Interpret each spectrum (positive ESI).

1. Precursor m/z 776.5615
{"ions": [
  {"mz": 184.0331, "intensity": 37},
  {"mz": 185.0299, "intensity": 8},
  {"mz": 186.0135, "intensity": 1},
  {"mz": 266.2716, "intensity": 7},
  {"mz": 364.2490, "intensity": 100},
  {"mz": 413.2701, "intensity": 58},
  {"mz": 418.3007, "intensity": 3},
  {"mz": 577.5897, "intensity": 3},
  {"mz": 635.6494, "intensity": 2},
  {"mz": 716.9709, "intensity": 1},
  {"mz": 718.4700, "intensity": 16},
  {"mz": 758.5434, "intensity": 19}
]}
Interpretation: Best ion formula, uncertain: C45H79NO7P+. Elutes at 1260 s.
Fragment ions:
  364.2490 C21H34NO4+
  413.2701 C26H37O4+

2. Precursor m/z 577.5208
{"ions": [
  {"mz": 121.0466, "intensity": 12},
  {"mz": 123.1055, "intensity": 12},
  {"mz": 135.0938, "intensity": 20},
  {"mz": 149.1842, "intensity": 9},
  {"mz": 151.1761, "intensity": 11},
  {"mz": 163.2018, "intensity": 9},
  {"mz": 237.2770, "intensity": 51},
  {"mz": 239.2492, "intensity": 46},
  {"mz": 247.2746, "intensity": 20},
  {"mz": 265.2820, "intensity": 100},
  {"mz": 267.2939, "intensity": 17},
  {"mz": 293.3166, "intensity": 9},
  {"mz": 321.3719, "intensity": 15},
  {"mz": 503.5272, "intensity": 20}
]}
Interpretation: Best ion formula, uncertain: C37H69O4+. This scan alone may not settle the call. Much of the strong signal is not assigned to this ion. Elutes at 1266 s.

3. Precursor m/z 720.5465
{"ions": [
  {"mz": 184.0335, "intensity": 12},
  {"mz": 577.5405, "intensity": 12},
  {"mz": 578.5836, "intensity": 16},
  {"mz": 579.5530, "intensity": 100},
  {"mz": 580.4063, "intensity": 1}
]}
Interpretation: Best ion formula, uncertain: C39H77NO8P+. The selected precursor is its M+2 isotope peak. Estimated probability 0.51. Elutes at 1268 s.

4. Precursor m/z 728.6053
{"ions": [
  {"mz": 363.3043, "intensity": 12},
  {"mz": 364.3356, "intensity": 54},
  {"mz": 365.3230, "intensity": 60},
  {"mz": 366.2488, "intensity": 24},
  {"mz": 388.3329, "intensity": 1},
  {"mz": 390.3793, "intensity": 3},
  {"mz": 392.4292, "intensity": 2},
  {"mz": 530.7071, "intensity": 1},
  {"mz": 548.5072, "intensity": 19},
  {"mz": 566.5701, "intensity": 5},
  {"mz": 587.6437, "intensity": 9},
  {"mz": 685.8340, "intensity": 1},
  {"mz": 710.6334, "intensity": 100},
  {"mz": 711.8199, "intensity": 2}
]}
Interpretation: Best ion formula, uncertain: C42H82NO8+. This scan alone may not settle the call. Estimated probability 0.72. Elutes at 1270 s.
Fragment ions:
  365.3230 C27H41+
  366.2488 C17H36NO7+
  548.5072 C35H66NO3+
  566.5701 C40H72N+

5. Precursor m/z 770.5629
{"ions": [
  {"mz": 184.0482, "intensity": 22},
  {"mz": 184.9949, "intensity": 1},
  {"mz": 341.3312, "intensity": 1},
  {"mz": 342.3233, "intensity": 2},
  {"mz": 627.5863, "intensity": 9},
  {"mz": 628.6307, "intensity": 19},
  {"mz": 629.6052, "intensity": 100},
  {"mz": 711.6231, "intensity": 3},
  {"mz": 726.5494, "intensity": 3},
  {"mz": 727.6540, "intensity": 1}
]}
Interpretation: Best ion formula, uncertain: C43H79NO8P+. The selected precursor is its M+2 isotope peak. Elutes at 1271 s.

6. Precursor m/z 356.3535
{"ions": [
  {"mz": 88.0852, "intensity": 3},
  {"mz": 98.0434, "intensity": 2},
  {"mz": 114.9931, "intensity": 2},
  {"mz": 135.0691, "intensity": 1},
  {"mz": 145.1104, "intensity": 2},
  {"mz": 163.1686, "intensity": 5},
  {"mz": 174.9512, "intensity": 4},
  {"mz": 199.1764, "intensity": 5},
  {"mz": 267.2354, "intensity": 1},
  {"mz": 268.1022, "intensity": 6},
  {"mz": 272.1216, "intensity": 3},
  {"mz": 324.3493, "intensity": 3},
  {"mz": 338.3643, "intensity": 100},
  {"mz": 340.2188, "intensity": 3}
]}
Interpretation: Composition C22H46NO2+; not identified further. Much of the strong signal is not assigned to this ion. Elutes at 1282 s.

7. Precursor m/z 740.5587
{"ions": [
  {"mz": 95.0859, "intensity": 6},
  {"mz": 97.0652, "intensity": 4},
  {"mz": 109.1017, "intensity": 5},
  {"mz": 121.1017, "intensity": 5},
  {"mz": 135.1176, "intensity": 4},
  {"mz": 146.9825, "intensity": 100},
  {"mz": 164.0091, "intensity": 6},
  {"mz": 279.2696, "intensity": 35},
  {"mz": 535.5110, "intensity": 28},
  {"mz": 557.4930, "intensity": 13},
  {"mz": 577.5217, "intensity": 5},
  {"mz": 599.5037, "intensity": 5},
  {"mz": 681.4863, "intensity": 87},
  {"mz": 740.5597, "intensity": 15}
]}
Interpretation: Ion C40H80NNaO7P+, likely [M+Na]+ of C40H80NO7P; structure open. Likely class: Glycerophospholipids. Estimated probability 0.88. Elutes at 1283 s.
Fragment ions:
  95.0859 C7H11+
  97.0652 C6H9O+
  109.1017 C8H13+
  121.1017 C9H13+
  146.9825 C2H5NaO4P+
  164.0091 C2H8NNaO4P+
  279.2696 C19H35O+
  535.5110 C35H67O3+
  577.5217 C37H69O4+
  681.4863 C37H71NaO7P+ (C3H9N lost)
  740.5597 C40H80NNaO7P+ (precursor)

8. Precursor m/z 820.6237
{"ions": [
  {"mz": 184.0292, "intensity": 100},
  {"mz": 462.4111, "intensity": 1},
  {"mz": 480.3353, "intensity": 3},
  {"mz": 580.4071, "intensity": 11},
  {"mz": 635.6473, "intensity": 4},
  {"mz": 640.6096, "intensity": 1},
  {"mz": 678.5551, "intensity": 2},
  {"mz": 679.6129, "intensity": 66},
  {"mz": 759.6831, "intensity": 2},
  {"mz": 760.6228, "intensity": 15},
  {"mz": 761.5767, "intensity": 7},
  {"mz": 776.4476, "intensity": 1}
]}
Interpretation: Best ion formula, uncertain: C48H87NO7P+. Estimated probability 0.61. Elutes at 1284 s.
Fragment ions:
  184.0292 C8H9O3P+•

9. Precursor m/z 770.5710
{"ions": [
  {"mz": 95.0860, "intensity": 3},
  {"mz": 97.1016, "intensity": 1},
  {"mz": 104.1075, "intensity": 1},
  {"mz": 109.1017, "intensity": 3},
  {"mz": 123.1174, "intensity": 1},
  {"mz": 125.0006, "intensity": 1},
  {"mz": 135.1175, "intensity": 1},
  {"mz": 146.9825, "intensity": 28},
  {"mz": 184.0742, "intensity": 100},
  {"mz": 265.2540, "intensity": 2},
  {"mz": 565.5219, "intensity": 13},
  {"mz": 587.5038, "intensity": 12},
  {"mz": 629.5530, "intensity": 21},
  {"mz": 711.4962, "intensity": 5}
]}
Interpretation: Best ion formula, uncertain: C43H81NO8P+. Likely class: Glycerophospholipids. This scan alone may not settle the call. Estimated probability 0.88. Elutes at 1284 s.
Fragment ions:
  184.0742 C5H15NO4P+
  565.5219 C36H69O4+
  587.5038 C38H67O4+
  629.5530 C41H73O4+
  711.4962 C40H72O8P+ (C3H9N lost)

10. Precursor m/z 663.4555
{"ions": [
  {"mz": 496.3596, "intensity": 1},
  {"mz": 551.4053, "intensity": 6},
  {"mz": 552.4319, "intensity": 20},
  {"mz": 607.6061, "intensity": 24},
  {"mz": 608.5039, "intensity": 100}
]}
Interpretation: Composition C42H64O4P+; not identified further. This scan alone may not settle the call. Much of the strong signal is not assigned to this ion. Elutes at 1289 s.

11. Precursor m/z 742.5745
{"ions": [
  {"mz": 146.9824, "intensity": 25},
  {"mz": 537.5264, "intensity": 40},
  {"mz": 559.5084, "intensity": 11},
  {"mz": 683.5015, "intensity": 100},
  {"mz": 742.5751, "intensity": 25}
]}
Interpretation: Ion C40H82NNaO7P+, likely [M+Na]+ of C40H82NO7P; structure open. Likely class: Glycerophospholipids. Estimated probability 0.95. Elutes at 1295 s.
Fragment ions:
  146.9824 C2H5NaO4P+
  537.5264 C35H69O3+
  559.5084 C35H68NaO3+
  683.5015 C37H73NaO7P+ (C3H9N lost)
  742.5751 C40H82NNaO7P+ (precursor)

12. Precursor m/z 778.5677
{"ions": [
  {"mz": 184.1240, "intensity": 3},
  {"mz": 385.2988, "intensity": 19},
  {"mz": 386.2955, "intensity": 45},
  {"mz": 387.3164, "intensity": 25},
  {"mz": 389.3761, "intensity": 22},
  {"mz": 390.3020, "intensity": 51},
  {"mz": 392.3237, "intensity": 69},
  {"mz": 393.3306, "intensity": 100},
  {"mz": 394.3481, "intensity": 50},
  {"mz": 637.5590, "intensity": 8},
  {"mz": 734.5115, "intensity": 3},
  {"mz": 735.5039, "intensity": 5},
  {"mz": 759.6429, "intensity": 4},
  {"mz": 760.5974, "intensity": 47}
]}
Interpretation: Best ion formula, uncertain: C45H79NO7P+. The selected precursor is its M+2 isotope peak. Estimated probability 0.53. Elutes at 1297 s.

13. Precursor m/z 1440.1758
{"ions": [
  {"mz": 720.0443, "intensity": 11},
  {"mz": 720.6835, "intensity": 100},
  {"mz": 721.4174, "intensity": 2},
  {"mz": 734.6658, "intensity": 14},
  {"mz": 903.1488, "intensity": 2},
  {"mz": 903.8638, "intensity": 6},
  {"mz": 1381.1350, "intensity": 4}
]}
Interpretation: Best ion formula, uncertain: C80H165N2O14P2+. This ion alone may not settle the call. Much of the strong signal is not assigned to this ion. Elutes at 1299 s.

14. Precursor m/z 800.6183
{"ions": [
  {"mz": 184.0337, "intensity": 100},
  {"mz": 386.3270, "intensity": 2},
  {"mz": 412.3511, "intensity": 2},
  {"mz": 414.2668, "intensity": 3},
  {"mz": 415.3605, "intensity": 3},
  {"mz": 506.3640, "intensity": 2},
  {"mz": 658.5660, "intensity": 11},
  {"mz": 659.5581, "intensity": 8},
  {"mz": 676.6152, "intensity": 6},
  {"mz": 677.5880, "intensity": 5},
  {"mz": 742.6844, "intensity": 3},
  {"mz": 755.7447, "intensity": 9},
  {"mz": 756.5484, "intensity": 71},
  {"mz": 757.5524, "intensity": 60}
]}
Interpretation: Best ion formula, uncertain: C45H87NO8P+. Elutes at 1302 s.

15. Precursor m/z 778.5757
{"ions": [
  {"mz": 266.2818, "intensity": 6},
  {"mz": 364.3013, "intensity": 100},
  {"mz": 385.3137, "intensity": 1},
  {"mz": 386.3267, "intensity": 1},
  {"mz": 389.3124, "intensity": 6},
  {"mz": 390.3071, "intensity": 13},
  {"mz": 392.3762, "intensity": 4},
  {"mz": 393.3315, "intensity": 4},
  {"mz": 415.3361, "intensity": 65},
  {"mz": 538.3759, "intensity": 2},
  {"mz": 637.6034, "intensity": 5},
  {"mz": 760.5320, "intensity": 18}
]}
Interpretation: Composition C45H81NO7P+; not identified further. Likely class: Glycerophospholipids. This scan alone may not settle the call. Estimated probability 0.92. Elutes at 1306 s.
Fragment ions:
  364.3013 C26H38N+
  415.3361 C24H48O3P+

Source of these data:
Species: Homo sapiens
Instrument: LTQ Orbitrap Velos
Material: cells
Treatment: viral protein orf7a plasmid
Time: 48 h
Strain: HEK293T
Data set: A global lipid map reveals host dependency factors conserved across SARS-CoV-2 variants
